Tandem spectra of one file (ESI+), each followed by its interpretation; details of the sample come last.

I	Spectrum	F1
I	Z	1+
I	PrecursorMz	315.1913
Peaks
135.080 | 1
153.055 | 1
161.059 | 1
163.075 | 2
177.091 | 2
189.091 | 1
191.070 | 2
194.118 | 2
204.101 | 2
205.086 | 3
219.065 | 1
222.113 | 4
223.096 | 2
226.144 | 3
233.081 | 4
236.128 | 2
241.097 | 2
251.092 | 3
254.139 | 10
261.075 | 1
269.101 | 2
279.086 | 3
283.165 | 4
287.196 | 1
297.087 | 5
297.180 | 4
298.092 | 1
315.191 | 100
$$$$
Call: Neutral losses: H2O to 297.180, CO to 287.196, CH4O to 283.165. Small ions: 153.055 C8H9O3+, 135.080 C9H11O+. Observed at 7.7 min.

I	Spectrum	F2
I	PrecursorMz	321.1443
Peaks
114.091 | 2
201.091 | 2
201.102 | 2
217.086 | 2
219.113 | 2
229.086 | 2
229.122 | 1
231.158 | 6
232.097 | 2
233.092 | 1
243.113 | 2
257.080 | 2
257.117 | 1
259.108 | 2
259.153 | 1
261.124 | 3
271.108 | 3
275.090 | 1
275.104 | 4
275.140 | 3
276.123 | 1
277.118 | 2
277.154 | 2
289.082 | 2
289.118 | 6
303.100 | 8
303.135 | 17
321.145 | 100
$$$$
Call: Composition C16H21N2O5+; not identified further. This scan alone may not settle the call. Observed at 7.7 min.
Peaks: 321.145 C16H21N2O5+ (precursor); 303.135 C16H19N2O4+ (loss of H2O); 289.118 C15H17N2O4+ (loss of CH4O); 277.154 C15H21N2O3+ (loss of CO2); 277.118 C14H17N2O4+ (loss of C2H4O); 276.123 C15H18NO4+ (loss of CH3NO); 271.108 C15H15N2O3+ (loss of CH6O2); 261.124 C14H17N2O3+ (loss of C2H4O2); 259.108 C14H15N2O3+ (loss of C2H6O2); 257.080 C15H13O4+ (loss of CH8N2O); 243.113 C14H15N2O2+ (loss of C2H6O3); 233.092 C12H13N2O3+ (loss of C4H8O2); 232.097 C13H14NO3+ (loss of C3H7NO2); 229.122 C15H17O2+ (loss of CH4N2O3); 229.086 C14H13O3+ (loss of C2H8N2O2); 219.113 C12H15N2O2+; 217.086 C13H13O3+; 201.102 C12H13N2O+; 201.091 C13H13O2+; 114.091 C6H12NO+

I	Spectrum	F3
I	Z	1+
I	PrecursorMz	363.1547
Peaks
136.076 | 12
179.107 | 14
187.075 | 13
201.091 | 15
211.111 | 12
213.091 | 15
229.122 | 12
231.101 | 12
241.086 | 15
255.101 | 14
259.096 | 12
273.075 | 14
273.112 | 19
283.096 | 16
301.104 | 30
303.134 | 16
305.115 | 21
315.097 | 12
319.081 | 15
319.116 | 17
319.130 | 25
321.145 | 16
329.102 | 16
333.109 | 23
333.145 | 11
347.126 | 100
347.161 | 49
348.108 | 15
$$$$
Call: Reads as metal adduct ion. Observed at 7.7 min.

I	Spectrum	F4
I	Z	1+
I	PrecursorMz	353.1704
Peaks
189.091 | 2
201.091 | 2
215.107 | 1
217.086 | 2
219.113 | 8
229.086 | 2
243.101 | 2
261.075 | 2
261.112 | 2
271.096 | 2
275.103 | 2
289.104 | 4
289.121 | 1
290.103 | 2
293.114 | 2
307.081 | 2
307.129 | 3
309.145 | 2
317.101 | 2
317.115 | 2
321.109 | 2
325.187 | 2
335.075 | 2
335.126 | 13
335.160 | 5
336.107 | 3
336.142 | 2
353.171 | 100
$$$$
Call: Neutral losses: H2O to 335.160, C2H6O to 307.129. Observed at 7.7 min.

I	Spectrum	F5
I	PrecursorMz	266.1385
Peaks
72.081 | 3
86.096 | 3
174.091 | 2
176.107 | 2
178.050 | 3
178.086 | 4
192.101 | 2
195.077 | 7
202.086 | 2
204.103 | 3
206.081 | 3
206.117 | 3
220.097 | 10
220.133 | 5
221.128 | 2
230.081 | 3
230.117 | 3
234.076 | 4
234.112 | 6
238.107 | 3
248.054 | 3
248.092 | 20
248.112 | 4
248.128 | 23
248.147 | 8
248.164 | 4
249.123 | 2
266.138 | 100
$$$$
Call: Likely calcium adduct ion: CaC11H25NO2Na+. Observed at 7.7 min.

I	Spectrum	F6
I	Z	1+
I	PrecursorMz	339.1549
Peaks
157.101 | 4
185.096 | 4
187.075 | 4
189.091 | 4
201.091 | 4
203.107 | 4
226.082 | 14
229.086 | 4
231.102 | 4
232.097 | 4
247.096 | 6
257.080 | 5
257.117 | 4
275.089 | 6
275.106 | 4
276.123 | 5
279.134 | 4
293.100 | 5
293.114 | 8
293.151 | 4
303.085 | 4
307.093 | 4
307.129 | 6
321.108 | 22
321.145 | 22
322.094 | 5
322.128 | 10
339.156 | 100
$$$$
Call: Composition C16H23N2O6+; not identified further. This ion alone may not settle the call. Observed at 7.7 min.
Peaks: 339.156 C16H23N2O6+ (precursor); 322.128 C16H20NO6+ (loss of NH3); 321.145 C16H21N2O5+ (loss of H2O); 307.129 C15H19N2O5+ (loss of CH4O); 293.114 C14H17N2O5+ (loss of C2H6O); 279.134 C14H19N2O4+ (loss of C2H4O2); 276.123 C15H18NO4+ (loss of CH5NO2); 247.096 C14H15O4+ (loss of C2H8N2O2); 232.097 C13H14NO3+; 231.102 C14H15O3+; 229.086 C14H13O3+; 203.107 C13H15O2+; 201.091 C13H13O2+; 189.091 C12H13O2+; 187.075 C12H11O2+; 185.096 C13H13O+; 157.101 C12H13+

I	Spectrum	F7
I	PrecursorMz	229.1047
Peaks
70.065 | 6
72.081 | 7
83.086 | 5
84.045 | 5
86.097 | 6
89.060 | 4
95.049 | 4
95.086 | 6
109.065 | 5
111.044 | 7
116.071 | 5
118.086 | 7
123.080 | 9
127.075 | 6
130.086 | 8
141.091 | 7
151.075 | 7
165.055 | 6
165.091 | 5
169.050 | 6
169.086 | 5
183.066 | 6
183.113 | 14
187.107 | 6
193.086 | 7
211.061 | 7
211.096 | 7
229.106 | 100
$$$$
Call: Small ions: 169.050 C8H9O4+, 118.086 C5H12NO2+, 89.060 C4H9O2+, 86.097 C5H12N+, 84.045 C4H6NO+, 83.086 C6H11+, 72.081 C4H10N+, 70.065 C4H8N+. Commonly read as 89.060 (polyethylene glycol unit), 86.097 (leucine or isoleucine immonium), 84.045 (glutamate or glutamine fragment), though other structures fit. Observed at 7.7 min.

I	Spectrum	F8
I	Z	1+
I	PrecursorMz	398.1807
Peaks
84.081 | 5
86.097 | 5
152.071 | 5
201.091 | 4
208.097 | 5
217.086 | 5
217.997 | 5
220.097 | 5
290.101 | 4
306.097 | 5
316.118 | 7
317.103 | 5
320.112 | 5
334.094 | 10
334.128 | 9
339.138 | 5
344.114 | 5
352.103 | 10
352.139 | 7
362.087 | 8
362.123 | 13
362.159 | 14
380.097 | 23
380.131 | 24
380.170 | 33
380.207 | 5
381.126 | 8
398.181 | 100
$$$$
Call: Neutral losses: H2O to 380.170, 2 H2O to 362.159, C2H6O to 352.139. Small ions: 152.071 C8H10NO2+, 86.097 C5H12N+, 84.081 C5H10N+. Commonly read as 86.097 (leucine or isoleucine immonium), 84.081 (lysine or pipecolate immonium), though other structures fit. Observed at 7.8 min.

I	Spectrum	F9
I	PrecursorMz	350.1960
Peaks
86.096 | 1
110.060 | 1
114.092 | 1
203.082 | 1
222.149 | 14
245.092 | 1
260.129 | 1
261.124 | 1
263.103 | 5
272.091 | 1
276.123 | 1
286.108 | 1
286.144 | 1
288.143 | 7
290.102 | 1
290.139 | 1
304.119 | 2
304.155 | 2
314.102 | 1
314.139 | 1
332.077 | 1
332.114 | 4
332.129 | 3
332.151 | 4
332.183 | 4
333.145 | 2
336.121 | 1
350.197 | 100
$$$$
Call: Neutral losses: C2H6O to 304.155. Small ions: 114.092 C6H12NO+, 110.060 C6H8NO+, 86.096 C5H12N+. Observed at 7.8 min.

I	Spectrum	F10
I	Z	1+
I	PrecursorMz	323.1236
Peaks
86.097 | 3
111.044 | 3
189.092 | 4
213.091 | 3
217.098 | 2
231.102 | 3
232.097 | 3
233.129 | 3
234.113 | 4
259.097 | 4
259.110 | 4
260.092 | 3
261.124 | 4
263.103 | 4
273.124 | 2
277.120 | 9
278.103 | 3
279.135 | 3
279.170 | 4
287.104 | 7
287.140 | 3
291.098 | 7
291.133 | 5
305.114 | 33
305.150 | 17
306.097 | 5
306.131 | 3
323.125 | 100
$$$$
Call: Tentative composition C15H19N2O6+. Observed at 7.7 min.

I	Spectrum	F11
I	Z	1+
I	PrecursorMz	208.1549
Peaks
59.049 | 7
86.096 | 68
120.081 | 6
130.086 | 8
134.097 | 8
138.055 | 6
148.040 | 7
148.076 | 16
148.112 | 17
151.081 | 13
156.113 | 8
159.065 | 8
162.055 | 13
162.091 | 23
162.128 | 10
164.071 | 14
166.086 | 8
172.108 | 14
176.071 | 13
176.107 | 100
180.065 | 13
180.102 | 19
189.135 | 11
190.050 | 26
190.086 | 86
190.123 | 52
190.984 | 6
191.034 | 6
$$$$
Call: Small ions: 86.096 C5H12N+, 59.049 C3H7O+. Commonly read as 86.096 (leucine or isoleucine immonium), though other structures fit. Observed at 7.8 min.

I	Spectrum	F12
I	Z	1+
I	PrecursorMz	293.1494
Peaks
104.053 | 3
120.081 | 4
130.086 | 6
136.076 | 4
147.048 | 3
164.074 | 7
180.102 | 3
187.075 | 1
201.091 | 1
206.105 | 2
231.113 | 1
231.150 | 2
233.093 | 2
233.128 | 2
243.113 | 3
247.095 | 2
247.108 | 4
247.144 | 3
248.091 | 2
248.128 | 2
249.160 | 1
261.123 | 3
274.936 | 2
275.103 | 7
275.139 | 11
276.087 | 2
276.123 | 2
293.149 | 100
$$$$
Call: Tentative composition C15H21N2O4+. Observed at 7.7 min.
Peaks: 293.149 C15H21N2O4+ (precursor); 276.123 C15H18NO4+ (loss of NH3); 275.139 C15H19N2O3+ (loss of H2O); 261.123 C14H17N2O3+ (loss of CH4O); 249.160 C14H21N2O2+ (loss of CO2); 248.128 C14H18NO3+ (loss of CH3NO); 248.091 C13H14NO4+ (loss of C2H7N); 247.144 C14H19N2O2+ (loss of CH2O2); 247.108 C13H15N2O3+ (loss of C2H6O); 243.113 C14H15N2O2+ (loss of CH6O2); 233.128 C13H17N2O2+ (loss of C2H4O2); 233.093 C12H13N2O3+ (loss of C3H8O); 231.150 C14H19N2O+ (loss of CH2O3); 231.113 C13H15N2O2+ (loss of C2H6O2); 206.105 C11H14N2O2+•; 201.091 C13H13O2+ (loss of C2H8N2O2); 187.075 C12H11O2+; 180.102 C10H14NO2+; 136.076 C8H10NO+; 130.086 C6H12NO2+; 120.081 C8H10N+

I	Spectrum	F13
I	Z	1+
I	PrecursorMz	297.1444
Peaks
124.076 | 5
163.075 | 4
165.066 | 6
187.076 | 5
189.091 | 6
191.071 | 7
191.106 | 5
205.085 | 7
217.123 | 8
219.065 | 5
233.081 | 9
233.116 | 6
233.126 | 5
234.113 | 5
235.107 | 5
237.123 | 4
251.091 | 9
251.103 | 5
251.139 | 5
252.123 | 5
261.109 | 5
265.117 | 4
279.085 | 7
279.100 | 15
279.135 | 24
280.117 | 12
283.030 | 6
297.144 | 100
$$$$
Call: Likely formula C14H20N2O5 ([M+H]+, ion C14H21N2O5+). Observed at 7.8 min.
Peaks: 297.144 C14H21N2O5+ (precursor); 280.117 C14H18NO5+ (loss of NH3); 279.135 C14H19N2O4+ (loss of H2O); 252.123 C13H18NO4+ (loss of CH3NO); 251.139 C13H19N2O3+ (loss of CH2O2); 251.103 C12H15N2O4+ (loss of C2H6O); 237.123 C12H17N2O3+ (loss of C2H4O2); 235.107 C12H15N2O3+ (loss of C2H6O2); 234.113 C13H16NO3+ (loss of CH5NO2); 233.081 C13H13O4+ (loss of CH8N2O); 219.065 C12H11O4+ (loss of C2H10N2O); 205.085 C12H13O3+ (loss of C2H8N2O2); 191.106 C12H15O2+; 191.071 C11H11O3+; 189.091 C12H13O2+; 187.076 C12H11O2+; 165.066 C8H9N2O2+; 163.075 C10H11O2+; 124.076 C7H10NO+

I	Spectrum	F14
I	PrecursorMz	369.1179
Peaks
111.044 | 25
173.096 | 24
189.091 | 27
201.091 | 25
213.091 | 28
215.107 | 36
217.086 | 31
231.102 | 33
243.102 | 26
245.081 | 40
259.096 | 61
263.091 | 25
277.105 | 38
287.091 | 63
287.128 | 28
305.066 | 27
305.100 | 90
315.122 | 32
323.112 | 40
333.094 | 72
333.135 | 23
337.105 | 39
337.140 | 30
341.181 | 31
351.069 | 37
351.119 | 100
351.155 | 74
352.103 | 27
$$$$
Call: Neutral losses: CH2O2 to 323.112. Small ions: 111.044 C6H7O2+. Observed at 7.8 min.

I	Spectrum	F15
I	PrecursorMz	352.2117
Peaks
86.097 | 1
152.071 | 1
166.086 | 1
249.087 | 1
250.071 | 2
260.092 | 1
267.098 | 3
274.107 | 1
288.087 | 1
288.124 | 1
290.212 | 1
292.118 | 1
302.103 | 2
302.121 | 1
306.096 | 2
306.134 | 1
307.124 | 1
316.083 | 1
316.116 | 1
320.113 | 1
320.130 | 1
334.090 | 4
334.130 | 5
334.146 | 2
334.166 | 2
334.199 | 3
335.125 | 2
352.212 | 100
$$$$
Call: Tentative composition C19H30NO5+. This ion alone may not settle the call. Observed at 7.8 min.

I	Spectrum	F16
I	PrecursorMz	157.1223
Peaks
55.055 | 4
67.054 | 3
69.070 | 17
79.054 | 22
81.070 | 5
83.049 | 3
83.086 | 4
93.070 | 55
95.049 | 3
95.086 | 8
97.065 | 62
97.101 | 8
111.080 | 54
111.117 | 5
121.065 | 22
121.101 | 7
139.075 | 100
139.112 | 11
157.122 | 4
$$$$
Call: Likely formula C9H16O2 ([M+H]+, ion C9H17O2+). Observed at 7.8 min.
Peaks: 157.122 C9H17O2+ (precursor); 139.112 C9H15O+ (loss of H2O); 121.101 C9H13+ (loss of 2 H2O); 111.117 C8H15+ (loss of CH2O2); 111.080 C7H11O+ (loss of C2H6O); 97.101 C7H13+ (loss of C2H4O2); 97.065 C6H9O+ (loss of C3H8O); 95.086 C7H11+ (loss of C2H6O2); 93.070 C7H9+ (loss of C2H8O2); 83.086 C6H11+ (loss of C3H6O2); 81.070 C6H9+ (loss of C3H8O2); 79.054 C6H7+ (loss of C3H10O2); 69.070 C5H9+ (loss of C4H8O2); 55.055 C4H7+

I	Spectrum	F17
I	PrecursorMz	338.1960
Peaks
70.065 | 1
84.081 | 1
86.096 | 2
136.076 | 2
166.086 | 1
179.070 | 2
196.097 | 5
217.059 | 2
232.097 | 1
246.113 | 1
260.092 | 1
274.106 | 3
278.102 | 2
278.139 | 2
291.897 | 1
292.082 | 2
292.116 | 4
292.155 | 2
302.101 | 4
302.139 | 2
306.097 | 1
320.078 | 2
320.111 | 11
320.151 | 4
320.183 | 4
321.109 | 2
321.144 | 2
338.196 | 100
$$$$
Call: Composition C18H28NO5+; not identified further. This ion alone may not settle the call. Observed at 7.7 min.

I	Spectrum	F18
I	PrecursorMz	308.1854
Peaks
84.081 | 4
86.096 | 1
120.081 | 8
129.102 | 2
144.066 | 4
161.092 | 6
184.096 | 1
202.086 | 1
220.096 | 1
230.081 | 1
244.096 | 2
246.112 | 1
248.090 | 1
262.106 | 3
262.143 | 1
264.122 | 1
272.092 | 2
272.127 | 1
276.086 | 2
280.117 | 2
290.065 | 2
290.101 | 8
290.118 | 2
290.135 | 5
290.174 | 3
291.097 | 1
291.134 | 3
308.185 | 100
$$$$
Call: Tentative composition C17H26NO4+. Observed at 7.7 min.

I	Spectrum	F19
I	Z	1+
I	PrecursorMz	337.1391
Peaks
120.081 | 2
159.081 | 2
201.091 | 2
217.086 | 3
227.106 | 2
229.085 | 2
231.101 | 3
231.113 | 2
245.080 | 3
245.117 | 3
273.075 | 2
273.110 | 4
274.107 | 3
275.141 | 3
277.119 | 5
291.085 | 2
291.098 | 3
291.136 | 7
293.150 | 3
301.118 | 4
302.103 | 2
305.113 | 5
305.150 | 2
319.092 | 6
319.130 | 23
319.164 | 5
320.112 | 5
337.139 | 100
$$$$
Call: Tentative composition C16H21N2O6+. Observed at 7.7 min.

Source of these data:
Source given for the study: environmental samples
Material: algae extract 5% in marine DOM
Extract: PPL solid-phase extraction
Method: laboratory 24
Dataset: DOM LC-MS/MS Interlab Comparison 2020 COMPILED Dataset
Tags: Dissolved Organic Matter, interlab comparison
